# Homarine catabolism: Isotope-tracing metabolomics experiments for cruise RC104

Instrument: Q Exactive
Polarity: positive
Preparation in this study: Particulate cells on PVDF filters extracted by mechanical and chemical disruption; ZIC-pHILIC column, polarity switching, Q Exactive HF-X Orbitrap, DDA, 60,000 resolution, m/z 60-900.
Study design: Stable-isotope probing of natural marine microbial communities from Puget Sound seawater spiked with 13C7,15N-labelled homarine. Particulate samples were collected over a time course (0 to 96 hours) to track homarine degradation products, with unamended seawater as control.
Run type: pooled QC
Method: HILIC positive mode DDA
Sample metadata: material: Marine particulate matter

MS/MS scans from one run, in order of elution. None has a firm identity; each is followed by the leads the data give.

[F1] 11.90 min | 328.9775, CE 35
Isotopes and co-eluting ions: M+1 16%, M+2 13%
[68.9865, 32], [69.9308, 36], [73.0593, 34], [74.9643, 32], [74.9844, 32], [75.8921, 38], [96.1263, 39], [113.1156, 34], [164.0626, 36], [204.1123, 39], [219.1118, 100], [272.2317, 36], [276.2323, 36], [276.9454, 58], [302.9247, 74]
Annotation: Reads as inorganic or metal-containing ion. This scan alone may not settle the call. Confidence 0.78.

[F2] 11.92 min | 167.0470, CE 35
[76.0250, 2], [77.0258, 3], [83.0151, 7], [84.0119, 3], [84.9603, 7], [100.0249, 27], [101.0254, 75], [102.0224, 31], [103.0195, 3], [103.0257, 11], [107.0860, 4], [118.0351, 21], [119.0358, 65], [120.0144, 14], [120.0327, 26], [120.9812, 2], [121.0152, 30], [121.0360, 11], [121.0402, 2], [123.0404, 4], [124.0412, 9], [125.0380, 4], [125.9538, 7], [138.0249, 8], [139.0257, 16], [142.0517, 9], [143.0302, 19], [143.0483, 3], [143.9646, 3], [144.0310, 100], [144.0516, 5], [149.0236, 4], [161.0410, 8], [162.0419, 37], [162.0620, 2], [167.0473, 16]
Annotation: No confident formula. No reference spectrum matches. The spectrum may be mixed.

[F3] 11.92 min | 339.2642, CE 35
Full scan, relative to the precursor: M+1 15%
[55.0550, 7] "C4H7+", [57.0707, 29] "C4H9+", [67.0549, 9] "C5H7+", [69.0706, 23] "C5H9+", [70.0741, 13], [71.0863, 8] "C5H11+", [81.0705, 15] "C6H9+", [83.0862, 21] "C6H11+", [94.0737, 8], [97.1017, 18] "C7H13+", [98.1051, 8], [103.8848, 6], [114.0915, 8] "C6H12NO+", [121.1017, 9] "C9H13+", [126.9260, 6], [135.1170, 9] "C10H15+", [153.1041, 6], [161.0963, 35] "C11H13O+ loss of C8H22N2O2", [193.8138, 6], [203.1067, 12], [220.1333, 21], [234.1854, 35] "C15H24NO+ loss of C4H11NO2", [248.9480, 12], [266.9583, 39], [267.9582, 8], [276.1957, 100] "C17H26NO2+ loss of C2H9NO", [289.9415, 15], [289.9738, 8], [290.9370, 7], [292.9492, 11], [297.3334, 9], [304.3085, 21], [304.9168, 11], [312.9062, 16], [312.9395, 7], [322.3183, 26]
Annotation: Tentative composition C19H35N2O3+. Confidence 0.56.

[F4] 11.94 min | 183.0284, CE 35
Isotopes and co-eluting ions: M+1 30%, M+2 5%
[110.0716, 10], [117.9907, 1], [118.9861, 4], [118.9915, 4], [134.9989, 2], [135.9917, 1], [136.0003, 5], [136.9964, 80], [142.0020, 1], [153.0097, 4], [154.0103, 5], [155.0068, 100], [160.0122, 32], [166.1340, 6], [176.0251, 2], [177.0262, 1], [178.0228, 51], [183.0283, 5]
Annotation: No confident formula. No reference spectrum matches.

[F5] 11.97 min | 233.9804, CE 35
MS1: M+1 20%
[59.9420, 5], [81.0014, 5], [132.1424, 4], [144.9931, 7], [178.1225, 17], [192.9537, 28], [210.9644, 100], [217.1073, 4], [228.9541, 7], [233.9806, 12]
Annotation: Reads as inorganic or metal-containing ion. Confidence 0.80.

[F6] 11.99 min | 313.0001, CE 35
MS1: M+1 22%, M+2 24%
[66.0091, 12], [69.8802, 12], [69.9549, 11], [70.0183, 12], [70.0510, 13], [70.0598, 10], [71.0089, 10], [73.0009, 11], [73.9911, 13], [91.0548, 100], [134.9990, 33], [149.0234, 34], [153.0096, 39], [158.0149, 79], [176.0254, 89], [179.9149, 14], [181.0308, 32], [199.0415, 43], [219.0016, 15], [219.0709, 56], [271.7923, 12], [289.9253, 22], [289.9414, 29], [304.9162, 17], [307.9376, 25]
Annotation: Fragments with one fitting formula: 149.0234 C8H5O3+, 91.0548 C7H7+. No confident formula. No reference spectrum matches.

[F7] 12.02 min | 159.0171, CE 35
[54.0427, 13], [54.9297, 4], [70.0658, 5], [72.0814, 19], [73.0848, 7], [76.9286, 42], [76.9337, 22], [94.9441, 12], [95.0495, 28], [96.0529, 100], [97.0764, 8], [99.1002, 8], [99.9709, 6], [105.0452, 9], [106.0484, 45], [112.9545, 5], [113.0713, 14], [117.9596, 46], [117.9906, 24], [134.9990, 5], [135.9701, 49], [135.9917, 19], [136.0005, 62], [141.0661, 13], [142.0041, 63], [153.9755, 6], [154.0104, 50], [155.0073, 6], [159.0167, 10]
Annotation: No confident formula. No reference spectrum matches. The spectrum may be mixed.

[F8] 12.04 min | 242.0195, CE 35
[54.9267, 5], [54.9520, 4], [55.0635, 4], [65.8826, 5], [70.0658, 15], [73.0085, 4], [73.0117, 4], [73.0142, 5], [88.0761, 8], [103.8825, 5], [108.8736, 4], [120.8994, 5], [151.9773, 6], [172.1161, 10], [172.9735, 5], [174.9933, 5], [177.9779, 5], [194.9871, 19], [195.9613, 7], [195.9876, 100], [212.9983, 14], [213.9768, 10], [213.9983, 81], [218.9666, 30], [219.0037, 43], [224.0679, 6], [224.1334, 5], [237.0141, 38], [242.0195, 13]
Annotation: No confident formula. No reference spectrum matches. The spectrum may be mixed.

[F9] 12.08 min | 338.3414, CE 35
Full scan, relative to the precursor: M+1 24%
[55.0550, 11] "C4H7+", [57.0706, 26] "C4H9+", [67.0549, 8] "C5H7+", [69.0706, 38] "C5H9+", [70.0658, 5] "C4H8N+", [71.0862, 20] "C5H11+", [81.0705, 18] "C6H9+", [83.0861, 39] "C6H11+", [85.1016, 8] "C6H13+", [86.0605, 6] "C4H8NO+", [93.0702, 7] "C7H9+", [95.0861, 19] "C7H11+", [97.0651, 8] "C6H9O+", [97.1017, 28] "C7H13+", [100.0761, 14] "C5H10NO+", [107.0857, 5] "C8H11+", [109.1014, 9] "C8H13+", [111.0808, 7] "C7H11O+", [111.1171, 14] "C8H15+", [114.0917, 11] "C6H12NO+", [121.1013, 8] "C9H13+", [123.1169, 8] "C9H15+", [125.1326, 5] "C9H17+", [128.1071, 5] "C7H14NO+", [135.1169, 13] "C10H15+", [137.1322, 4] "C10H17+", [139.1118, 4] "C9H15O+ loss of C13H29N", [142.1226, 4] "C8H16NO+ loss of C14H28", [149.1323, 8] "C11H17+ loss of C11H27NO", [163.1479, 5] "C12H19+ loss of C10H25NO", [218.9616, 9], [266.9574, 7], [288.9393, 8], [303.3043, 18], [321.3149, 28], [338.3414, 100] "C22H44NO+ precursor"
Annotation: Likely formula C22H43NO ([M+H]+, ion C22H44NO+). Likely class: Fatty Acyls. Confidence 0.93.

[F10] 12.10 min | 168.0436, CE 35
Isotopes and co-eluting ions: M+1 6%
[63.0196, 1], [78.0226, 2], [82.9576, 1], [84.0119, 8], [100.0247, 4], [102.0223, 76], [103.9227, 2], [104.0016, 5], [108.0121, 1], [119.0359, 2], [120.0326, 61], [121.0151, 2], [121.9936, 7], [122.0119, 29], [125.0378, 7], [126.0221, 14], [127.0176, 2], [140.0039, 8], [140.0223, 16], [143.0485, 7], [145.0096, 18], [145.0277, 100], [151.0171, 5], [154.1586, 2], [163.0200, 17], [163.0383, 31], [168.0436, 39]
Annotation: Composition C3H10N3O3S+; not identified further. This scan alone may not settle the call. Some main peaks are unassigned, so the spectrum may be mixed.

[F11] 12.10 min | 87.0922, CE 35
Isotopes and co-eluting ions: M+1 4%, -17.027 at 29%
[53.0394, 4], [58.0659, 4], [70.0376, 1], [70.0658, 100] "C4H8N+ loss of NH3", [87.0922, 24] "C4H11N2+ precursor"
Annotation: Likely formula C4H10N2 ([M+H]+, ion C4H11N2+). Confidence 0.87.

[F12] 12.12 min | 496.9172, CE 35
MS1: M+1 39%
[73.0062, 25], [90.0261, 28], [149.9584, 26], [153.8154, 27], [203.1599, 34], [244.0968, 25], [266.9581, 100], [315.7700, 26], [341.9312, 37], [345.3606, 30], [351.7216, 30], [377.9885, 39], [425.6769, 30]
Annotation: Reads as inorganic or metal-containing ion. Confidence 0.65.

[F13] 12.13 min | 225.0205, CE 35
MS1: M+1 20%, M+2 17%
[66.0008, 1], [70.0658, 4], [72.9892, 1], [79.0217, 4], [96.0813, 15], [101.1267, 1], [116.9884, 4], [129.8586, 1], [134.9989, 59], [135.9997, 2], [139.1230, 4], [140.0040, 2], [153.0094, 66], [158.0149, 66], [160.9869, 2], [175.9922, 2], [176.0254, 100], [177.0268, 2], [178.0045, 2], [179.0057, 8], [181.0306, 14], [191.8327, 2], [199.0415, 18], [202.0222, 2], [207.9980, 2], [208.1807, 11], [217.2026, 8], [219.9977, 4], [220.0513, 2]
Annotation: Mass differences fit CO2 to 181.0306. No confident formula. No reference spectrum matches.

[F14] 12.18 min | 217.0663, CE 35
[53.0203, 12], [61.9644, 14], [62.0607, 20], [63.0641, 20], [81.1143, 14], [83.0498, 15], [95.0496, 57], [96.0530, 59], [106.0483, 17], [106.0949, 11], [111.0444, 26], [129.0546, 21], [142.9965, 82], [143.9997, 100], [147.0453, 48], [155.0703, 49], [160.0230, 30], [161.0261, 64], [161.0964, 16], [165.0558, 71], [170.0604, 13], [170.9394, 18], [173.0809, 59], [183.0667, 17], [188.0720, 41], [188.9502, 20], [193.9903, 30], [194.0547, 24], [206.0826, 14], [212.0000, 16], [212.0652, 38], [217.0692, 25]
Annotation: Fragments with one fitting formula: 111.0444 C6H7O2+, 95.0496 C6H7O+, 83.0498 C5H7O+, 62.0607 C2H8NO+. No confident formula. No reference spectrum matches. The spectrum may be mixed.

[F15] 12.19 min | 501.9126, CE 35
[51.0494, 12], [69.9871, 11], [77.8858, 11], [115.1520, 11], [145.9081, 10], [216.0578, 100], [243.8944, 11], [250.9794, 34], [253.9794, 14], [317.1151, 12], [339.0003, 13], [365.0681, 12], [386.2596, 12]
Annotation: Reads as inorganic or metal-containing ion. This scan alone may not settle the call. Confidence 0.78.

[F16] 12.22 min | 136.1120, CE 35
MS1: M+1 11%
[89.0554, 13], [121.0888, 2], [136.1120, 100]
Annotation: Tentative composition C9H14N+.
